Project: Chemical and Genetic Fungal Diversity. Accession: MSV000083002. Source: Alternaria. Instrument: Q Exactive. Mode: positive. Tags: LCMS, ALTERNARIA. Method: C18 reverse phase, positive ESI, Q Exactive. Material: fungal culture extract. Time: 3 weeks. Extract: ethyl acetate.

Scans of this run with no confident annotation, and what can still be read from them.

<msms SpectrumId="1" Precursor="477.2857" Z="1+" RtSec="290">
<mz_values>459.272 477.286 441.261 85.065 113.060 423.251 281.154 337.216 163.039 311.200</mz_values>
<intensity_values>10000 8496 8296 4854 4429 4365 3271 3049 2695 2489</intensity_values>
<ion>"" "precursor" "" "C5H9O+" "C6H9O2+" "" "" "" "C9H7O3+" "C21H27O2+"</ion>
</msms>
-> The ion is C27H41O7+.

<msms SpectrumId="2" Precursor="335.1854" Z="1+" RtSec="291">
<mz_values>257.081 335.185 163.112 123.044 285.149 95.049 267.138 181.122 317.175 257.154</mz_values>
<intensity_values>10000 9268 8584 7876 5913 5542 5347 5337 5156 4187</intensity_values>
<ion>"" "precursor" "C11H15O+" "C7H7O2+" "C18H21O3+ loss of CH6O2" "C6H7O+" "C18H19O2+ loss of CH8O3" "C11H17O2+" "C19H25O4+ loss of H2O" "C17H21O2+ loss of C2H6O3"</ion>
</msms>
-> Likely formula C19H26O5 ([M+H]+, ion C19H27O5+).
Structure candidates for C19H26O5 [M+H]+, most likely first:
- Methyl nortricycloalternarate, COC(=O)CCC(C)C1=CCC2(C)OC3=C(CC12)C(=O)CCC3O 0.06
- COC1CCC(=O)C2=C1OC1(C)CC=C(C(C)CCC(=O)O)C1C2 (in silico) 0.04
- none of these 0.90

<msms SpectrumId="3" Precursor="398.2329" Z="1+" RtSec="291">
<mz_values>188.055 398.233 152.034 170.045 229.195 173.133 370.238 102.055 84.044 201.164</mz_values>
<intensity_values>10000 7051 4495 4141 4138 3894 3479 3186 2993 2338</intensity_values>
<ion>"" "precursor" "C7H6NO3+" "C7H8NO4+" "C17H25+" "C13H17+" "C23H32NO3+ loss of CO" "C4H8NO2+" "C4H6NO+" "C15H21+"</ion>
</msms>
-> Likely formula C24H31NO4 ([M+H]+, ion C24H32NO4+). Class: Pyrrolines.
Structure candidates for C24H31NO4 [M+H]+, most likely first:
- Altercrasin E, CC=CC1C=C2C=CC3CC(C)CCC3C2(C)C(=O)C12C(=O)NC(C(C)O)C2=O 0.15
- CC=CC=CC1C=CC2CC(C)C=CC2C1(C)C(O)=C1C(=O)NC(C(C)O)C1=O (in silico) 0.10
- none of these 0.75

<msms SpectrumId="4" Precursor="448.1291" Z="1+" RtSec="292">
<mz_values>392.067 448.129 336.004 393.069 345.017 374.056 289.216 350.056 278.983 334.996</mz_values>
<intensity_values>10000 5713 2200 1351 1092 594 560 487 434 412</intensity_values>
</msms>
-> Likely metal adduct ion.

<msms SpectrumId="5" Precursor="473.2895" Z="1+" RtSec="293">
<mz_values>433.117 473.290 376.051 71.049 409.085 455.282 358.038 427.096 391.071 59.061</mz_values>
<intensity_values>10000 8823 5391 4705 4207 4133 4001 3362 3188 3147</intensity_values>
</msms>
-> By mass alone: 71.049 C4H7O+, 59.061 C2H7N2+. Formula: undetermined. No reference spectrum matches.

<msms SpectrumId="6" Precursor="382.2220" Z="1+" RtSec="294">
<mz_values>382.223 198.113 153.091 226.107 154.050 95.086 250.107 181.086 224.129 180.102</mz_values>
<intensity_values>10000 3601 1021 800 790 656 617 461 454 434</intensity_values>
<ion>"precursor" "C10H16NO3+" "C9H13O2+" "C11H16NO4+" "C7H8NO3+" "C7H11+" "C13H16NO4+" "C10H13O3+" "C12H18NO3+" "C10H14NO2+"</ion>
</msms>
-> Best ion formula, uncertain: C20H32NO6+. This scan alone may not settle the call.

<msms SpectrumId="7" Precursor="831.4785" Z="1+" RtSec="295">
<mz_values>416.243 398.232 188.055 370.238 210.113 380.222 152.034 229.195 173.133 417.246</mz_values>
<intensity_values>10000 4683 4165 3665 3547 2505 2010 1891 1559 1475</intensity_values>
<ion>"C24H34NO5+" "C24H32NO4+" "C7H10NO5+" "C23H32NO3+" "C11H16NO3+" "C24H30NO3+" "C7H6NO3+" "C17H25+" "C13H17+" ""</ion>
</msms>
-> Best ion formula, uncertain: C48H67N2O10+.

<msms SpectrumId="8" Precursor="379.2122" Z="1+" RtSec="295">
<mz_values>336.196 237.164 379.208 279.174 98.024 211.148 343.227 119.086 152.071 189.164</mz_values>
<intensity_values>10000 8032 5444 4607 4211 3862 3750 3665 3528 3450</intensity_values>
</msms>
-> Candidate ion formulas, none certain: C22H27N4O2+ 0.54. The first would be C22H26N4O2 as [M+H]+. Under C22H27N4O2+: fragments: 279.174 C20H23O+, 237.164 C18H21+, 211.148 C16H19+, 189.164 C14H21+, 152.071 C8H10NO2+, 119.086 C9H11+, 98.024 C4H4NO2+. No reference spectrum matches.
